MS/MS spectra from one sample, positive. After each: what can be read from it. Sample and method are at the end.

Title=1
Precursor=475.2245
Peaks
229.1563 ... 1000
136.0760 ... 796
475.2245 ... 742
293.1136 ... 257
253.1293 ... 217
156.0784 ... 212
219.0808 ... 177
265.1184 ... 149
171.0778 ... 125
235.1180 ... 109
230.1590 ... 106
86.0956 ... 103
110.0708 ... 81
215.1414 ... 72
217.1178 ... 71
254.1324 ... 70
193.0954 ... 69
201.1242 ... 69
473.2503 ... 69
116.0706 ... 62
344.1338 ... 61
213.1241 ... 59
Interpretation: Small ions: 136.0760 C8H10NO+, 116.0706 C5H10NO2+. Possible markers: 136.0760 (tyrosine immonium). No formula scored well. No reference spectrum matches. It comes off at 167 s.

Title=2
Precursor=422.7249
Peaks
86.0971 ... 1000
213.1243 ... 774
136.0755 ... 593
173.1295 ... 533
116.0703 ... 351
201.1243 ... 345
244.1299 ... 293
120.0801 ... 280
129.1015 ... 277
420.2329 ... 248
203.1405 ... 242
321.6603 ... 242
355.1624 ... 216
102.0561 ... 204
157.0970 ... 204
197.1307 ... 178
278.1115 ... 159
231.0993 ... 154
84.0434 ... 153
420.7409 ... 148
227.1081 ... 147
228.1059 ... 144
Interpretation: Small ions: 157.0970 C7H13N2O2+, 136.0755 C8H10NO+, 116.0703 C5H10NO2+. Possible markers: 136.0755 (tyrosine immonium). No formula scored well. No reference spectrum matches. It comes off at 169 s.

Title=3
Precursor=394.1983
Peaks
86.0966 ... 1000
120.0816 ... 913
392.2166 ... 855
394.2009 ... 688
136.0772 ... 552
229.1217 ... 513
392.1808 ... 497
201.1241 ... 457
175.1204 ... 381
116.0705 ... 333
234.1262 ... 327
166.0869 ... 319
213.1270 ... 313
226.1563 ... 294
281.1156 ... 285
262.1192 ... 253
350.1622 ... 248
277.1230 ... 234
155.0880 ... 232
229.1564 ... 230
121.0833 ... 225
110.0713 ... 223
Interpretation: Small ions: 116.0705 C5H10NO2+, 110.0713 C5H8N3+, 86.0966 C5H12N+. Possible markers: 110.0713 (histidine immonium), 86.0966 (leucine or isoleucine immonium). No formula scored well. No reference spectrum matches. It comes off at 170 s.

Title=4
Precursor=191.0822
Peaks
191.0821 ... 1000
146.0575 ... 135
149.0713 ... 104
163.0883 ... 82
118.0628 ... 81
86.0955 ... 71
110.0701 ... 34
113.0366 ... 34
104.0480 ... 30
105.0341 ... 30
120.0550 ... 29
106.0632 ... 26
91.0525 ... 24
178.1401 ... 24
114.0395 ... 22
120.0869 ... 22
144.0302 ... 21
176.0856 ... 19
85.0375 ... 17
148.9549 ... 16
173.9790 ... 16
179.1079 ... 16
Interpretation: Tentative composition C10H11N2O2+. A better scan would help confirm this. It comes off at 172 s.

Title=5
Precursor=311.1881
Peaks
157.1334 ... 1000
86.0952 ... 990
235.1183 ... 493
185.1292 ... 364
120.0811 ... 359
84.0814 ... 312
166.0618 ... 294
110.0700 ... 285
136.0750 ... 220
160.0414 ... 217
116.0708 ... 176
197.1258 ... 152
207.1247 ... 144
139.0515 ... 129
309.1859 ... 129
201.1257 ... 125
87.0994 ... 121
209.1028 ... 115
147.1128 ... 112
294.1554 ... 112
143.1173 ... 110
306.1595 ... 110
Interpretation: Small ions: 157.1334 C8H17N2O+, 120.0811 C8H10N+. Possible markers: 120.0811 (phenylalanine immonium). No formula scored well. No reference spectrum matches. It comes off at 172 s.

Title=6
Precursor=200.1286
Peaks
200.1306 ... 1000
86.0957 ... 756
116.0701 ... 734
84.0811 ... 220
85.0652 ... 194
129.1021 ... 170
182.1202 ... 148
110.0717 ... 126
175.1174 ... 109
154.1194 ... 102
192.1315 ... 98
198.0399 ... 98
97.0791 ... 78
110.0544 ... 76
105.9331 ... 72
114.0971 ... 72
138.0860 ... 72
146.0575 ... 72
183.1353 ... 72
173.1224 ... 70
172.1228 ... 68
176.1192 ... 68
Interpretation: Small ions: 129.1021 C6H13N2O+, 85.0652 C5H9O+, 84.0811 C5H10N+. Possible markers: 84.0811 (lysine or pipecolate immonium). No formula scored well. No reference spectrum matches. It comes off at 174 s.

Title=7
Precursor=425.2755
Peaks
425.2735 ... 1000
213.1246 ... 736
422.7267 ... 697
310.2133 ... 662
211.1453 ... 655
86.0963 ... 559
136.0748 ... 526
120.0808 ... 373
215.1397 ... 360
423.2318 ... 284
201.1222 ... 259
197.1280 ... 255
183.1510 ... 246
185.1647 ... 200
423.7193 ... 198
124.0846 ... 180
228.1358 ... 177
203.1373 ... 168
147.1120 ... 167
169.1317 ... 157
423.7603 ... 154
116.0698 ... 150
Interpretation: Ion C21H37N4O5+, likely [M+H]+ of C21H36N4O5; structure open. It comes off at 175 s.

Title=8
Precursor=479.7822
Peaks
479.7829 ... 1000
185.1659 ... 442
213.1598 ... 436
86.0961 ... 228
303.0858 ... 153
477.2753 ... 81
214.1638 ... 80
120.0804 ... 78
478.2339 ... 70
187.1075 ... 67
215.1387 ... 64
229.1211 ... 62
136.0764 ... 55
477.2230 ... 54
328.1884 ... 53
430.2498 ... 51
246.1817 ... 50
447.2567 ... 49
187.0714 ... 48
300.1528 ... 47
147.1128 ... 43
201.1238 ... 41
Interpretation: Small ions: 147.1128 C6H15N2O2+, 120.0804 C8H10N+, 86.0961 C5H12N+. Possible markers: 120.0804 (phenylalanine immonium), 86.0961 (leucine or isoleucine immonium). No formula scored well. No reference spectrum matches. It comes off at 176 s.

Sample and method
Sample origin: Mus musculus
Mass spectrometer: maXis
Study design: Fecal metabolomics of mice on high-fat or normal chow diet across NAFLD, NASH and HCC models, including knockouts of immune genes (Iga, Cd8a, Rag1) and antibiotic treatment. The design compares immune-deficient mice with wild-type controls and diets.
Strain: C57Bl/6
Time: 11 months
Health: NASH, obesity, HCC, ABX
Material: feces
Treatment: high-fat diet
Antibiotics: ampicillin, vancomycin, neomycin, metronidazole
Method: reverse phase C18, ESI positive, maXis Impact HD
Extract: ethanol-water (9:1)
Title: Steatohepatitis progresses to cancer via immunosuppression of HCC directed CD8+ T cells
